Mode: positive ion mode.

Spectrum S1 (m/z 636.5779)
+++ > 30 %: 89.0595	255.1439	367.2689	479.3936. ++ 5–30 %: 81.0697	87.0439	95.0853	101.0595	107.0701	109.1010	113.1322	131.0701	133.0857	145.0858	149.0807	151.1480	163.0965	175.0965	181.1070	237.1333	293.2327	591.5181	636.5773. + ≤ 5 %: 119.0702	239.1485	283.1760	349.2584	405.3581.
Mass differences fit C2H7N to 591.5181. Low-mass fragments fit 151.1480 C11H19+, 149.0807 C6H13O4+, 145.0858 C7H13O3+, 107.0701 C4H11O3+, 89.0595 C4H9O2+. Often a marker: 89.0595 (polyethylene glycol unit); isomers are possible. Formula: undetermined. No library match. tR 11.2 min.

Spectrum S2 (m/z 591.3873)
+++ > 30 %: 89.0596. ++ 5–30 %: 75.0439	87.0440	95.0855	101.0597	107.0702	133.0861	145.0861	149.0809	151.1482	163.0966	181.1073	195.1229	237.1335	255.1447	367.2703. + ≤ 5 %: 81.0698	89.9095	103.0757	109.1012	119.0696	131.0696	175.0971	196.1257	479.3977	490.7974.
C29H60KO9+; most likely C29H60O9 as [M+K]+. No structure assigned. Another ion of the same compound would help confirm this. tR 11.2 min.

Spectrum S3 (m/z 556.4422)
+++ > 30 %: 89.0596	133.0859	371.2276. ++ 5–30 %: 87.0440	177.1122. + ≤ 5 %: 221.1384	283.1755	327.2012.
Main product ions: 371.2276 C16H35O9+, 177.1122 C8H17O4+, 133.0859 C6H13O3+, 89.0596 C4H9O2+. [M+NH4]+ of C28H58O9; probably Octaethylene glycol monododecyl ether, CCCCCCCCCCCCOCCOCCOCCOCCOCCOCCOCCOCCO or a near isomer. tR 11.1 min.
Possible structures for C28H58O9 [M+NH4]+ (probability): Octaethylene glycol monododecyl ether, CCCCCCCCCCCCOCCOCCOCCOCCOCCOCCOCCOCCO: 0.75; something else: 0.25

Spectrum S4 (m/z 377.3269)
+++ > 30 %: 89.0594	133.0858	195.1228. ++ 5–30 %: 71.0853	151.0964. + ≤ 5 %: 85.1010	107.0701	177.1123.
Assigned ions: 195.1228 C8H19O5+, 151.0964 C6H15O4+, 85.1010 C6H13+, 71.0853 C5H11+. Tentatively 2-[2-[2-(2-tridecoxyethoxy)ethoxy]ethoxy]ethanol, CCCCCCCCCCCCCOCCOCCOCCOCCO or a related isomer (C21H44O5, [M+H]+). Likely class: Organooxygen compounds. tR 11.1 min.
Possible structures for C21H44O5 [M+H]+ (probability): 2-[2-[2-(2-tridecoxyethoxy)ethoxy]ethoxy]ethanol, CCCCCCCCCCCCCOCCOCCOCCOCCO: 0.57; something else: 0.43

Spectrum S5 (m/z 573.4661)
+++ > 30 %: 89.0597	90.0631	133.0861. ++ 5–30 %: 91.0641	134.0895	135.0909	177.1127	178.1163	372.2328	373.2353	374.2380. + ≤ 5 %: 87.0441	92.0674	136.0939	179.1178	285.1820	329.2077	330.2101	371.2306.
Low-mass fragments fit 133.0861 C6H13O3+, 89.0597 C4H9O2+. Often a marker: 133.0861 (polyethylene glycol unit), 89.0597 (polyethylene glycol unit); isomers are possible. Formula: undetermined. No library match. tR 11.1 min.

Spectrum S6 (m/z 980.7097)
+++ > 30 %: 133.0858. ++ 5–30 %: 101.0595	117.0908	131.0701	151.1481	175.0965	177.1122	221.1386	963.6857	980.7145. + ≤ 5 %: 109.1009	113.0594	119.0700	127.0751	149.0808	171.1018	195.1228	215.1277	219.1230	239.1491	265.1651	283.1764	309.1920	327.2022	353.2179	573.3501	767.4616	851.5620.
Reads as siloxane background ion. This scan alone may not settle the call. tR 11.2 min.

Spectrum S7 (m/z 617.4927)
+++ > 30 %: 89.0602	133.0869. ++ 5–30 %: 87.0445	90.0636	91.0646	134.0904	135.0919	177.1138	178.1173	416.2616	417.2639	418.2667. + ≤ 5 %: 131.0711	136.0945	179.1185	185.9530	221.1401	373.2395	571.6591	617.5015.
Low-mass fragments fit 135.0919 C8H11N2+, 89.0602 C4H9O2+, 87.0445 C4H7O2+. Often a marker: 89.0602 (polyethylene glycol unit); isomers are possible. Formula: undetermined. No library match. tR 11.1 min.

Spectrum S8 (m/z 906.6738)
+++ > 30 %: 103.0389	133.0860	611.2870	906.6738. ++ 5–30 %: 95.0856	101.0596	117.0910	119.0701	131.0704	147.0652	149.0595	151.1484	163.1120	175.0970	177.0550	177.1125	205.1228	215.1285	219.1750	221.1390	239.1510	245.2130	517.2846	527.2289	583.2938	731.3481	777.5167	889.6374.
Main product ions: 177.1125 C8H17O4+, 133.0860 C6H13O3+, 103.0389 C4H7O3+. Best ion formula, uncertain: C45H96NO16+. tR 11.1 min.
Possible structures for C45H92O16 [M+NH4]+ (probability): CCCCCCCCCCCCCCCOCCOCCOCCOCCOCCOCCOCCOCCOCCOCCOCCOCCOCCOCCOCCO: 0.34; something else: 0.66

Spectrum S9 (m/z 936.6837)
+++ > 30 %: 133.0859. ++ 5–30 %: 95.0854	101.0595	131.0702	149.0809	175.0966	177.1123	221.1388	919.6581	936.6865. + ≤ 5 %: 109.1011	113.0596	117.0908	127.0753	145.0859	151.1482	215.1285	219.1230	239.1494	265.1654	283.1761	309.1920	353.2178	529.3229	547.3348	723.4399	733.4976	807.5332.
Assigned ions: 177.1123 C8H17O4+, 133.0859 C6H13O3+, 131.0702 C6H11O3+. Best ion formula, uncertain: C46H98NO17+. tR 11.2 min.
Possible structures for C46H94O17 [M+NH4]+ (probability): CCCCCCCCCCCCCCOCCOCCOCCOCCOCCOCCOCCOCCOCCOCCOCCOCCOCCOCCOCCOCCO: 0.45; something else: 0.55

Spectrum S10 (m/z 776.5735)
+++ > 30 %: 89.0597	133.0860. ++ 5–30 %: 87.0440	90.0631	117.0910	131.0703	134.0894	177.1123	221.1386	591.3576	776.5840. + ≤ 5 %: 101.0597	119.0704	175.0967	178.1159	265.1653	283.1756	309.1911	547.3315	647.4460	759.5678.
Best ion formula, uncertain: C38H82NO14+. Likely class: Organooxygen compounds. tR 11.2 min.
Possible structures for C38H78O14 [M+NH4]+ (probability): CCCCCCCCCCCCOCCOCCOCCOCCOCCOCCOCCOCCOCCOCCOCCOCCOCCO: 0.42; something else: 0.58

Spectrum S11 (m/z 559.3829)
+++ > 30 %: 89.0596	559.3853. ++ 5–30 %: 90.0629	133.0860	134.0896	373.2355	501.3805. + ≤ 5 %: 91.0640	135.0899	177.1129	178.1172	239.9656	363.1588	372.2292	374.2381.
Low-mass fragments fit 133.0860 C6H13O3+, 89.0596 C4H9O2+. Often a marker: 133.0860 (polyethylene glycol unit), 89.0596 (polyethylene glycol unit); isomers are possible. Formula: undetermined. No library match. tR 11.2 min.

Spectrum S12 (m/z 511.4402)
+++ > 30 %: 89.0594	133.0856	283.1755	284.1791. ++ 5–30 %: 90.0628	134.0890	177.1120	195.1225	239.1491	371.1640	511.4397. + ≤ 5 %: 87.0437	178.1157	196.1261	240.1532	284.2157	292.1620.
C27H60NO7+; most likely C27H56O7 as [M+NH4]+. No structure assigned. The selected precursor is its M+1 isotope peak. tR 11.1 min.

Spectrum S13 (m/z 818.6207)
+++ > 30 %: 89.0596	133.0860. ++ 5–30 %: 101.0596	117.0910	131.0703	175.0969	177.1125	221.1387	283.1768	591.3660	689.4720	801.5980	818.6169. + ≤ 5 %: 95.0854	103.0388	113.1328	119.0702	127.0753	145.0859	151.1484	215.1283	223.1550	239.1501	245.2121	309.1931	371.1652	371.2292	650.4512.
Main product ions: 133.0860 C6H13O3+, 89.0596 C4H9O2+. Tentatively CCCCCCCCCCCCCCCOCCOCCOCCOCCOCCOCCOCCOCCOCCOCCOCCOCCOCCO or a related isomer (C41H84O14, [M+NH4]+). tR 11.2 min.
Possible structures for C41H84O14 [M+NH4]+ (probability): CCCCCCCCCCCCCCCOCCOCCOCCOCCOCCOCCOCCOCCOCCOCCOCCOCCOCCO: 0.50; something else: 0.50

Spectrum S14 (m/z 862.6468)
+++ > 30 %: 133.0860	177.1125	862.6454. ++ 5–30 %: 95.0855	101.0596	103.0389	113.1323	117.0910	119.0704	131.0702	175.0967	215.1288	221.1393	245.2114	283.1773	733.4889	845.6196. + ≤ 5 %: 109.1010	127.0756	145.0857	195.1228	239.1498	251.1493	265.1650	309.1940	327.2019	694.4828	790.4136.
Fragments: 177.1125 C8H17O4+, 133.0860 C6H13O3+. C43H92NO15+; most likely C43H88O15 as [M+NH4]+. No structure assigned. tR 11.2 min.
Possible structures for C43H88O15 [M+NH4]+ (probability): CCCCCCCCCCCCCCCOCCOCCOCCOCCOCCOCCOCCOCCOCCOCCOCCOCCOCCOCCO: 0.52; something else: 0.48

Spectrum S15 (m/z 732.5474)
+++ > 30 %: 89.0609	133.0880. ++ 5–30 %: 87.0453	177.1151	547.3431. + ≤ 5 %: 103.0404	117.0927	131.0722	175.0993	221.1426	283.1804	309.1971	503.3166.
Best ion formula, uncertain: C36H78NO13+. This scan alone may not settle the call. tR 11.2 min.

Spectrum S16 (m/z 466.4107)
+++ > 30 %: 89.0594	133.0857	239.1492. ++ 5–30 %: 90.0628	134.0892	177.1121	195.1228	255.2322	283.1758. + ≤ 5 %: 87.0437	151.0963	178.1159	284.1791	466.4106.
Assigned ions: 255.2322 C16H31O2+, 239.1492 C10H23O6+, 195.1228 C8H19O5+, 151.0963 C6H15O4+. C25H56NO6+; most likely C25H52O6 as [M+NH4]+. No structure assigned. tR 11.1 min.
Possible structures for C25H52O6 [M+NH4]+ (probability): CCCCCCCCCCCCCCCOCCOCCOCCOCCOCCO: 0.29; CCCCCCCCCCCCCC(C)OCCOCCOCCOCCOCCO (in silico): 0.06; something else: 0.65

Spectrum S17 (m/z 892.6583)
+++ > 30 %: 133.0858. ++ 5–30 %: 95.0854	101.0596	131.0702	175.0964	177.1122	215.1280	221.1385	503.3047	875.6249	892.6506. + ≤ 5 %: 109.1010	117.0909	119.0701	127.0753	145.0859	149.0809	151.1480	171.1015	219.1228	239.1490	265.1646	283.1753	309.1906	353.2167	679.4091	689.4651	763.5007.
Assigned ions: 177.1122 C8H17O4+, 175.0964 C8H15O4+, 133.0858 C6H13O3+, 131.0702 C6H11O3+. Best ion formula, uncertain: C44H94NO16+. tR 11.2 min.
Possible structures for C44H90O16 [M+NH4]+ (probability): CCCCCCCCCCCCCCOCCOCCOCCOCCOCCOCCOCCOCCOCCOCCOCCOCCOCCOCCOCCO: 0.26; something else: 0.74

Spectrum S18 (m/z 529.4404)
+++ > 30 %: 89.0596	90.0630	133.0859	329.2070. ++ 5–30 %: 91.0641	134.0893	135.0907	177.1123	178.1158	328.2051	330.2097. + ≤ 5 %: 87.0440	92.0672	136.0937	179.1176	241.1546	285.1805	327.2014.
Low-mass fragments fit 133.0859 C6H13O3+, 89.0596 C4H9O2+. Often a marker: 133.0859 (polyethylene glycol unit), 89.0596 (polyethylene glycol unit); isomers are possible. Formula: undetermined. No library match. tR 11.1 min.

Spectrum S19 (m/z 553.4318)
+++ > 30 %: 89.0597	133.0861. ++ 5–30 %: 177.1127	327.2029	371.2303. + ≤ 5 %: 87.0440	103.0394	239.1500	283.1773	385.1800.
Fragments: 177.1127 C8H17O4+, 133.0861 C6H13O3+, 89.0597 C4H9O2+. C29H61O9+; most likely C29H60O9 as [M+H]+. No structure assigned. tR 11.1 min.
Possible structures for C29H60O9 [M+H]+ (probability): CCCCCCCCCCCC(C)OCCOCCOCCOCCOCCOCCOCCOCCO: 0.14; CCCCCCCCCCCCCOCCOCCOCCOCCOCCOCCOCCOCCO: 0.11; something else: 0.75

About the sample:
Organism: Escherichia coli
MS platform: Orbitrap ID-X
Method: Orbitrap ID-X LC-MS/MS
Genotype: empty vector control
Extract: butanol
Study: Non-targeted LC-MS/MS of culture extract of heterologous lasso peptide production strains
Accession: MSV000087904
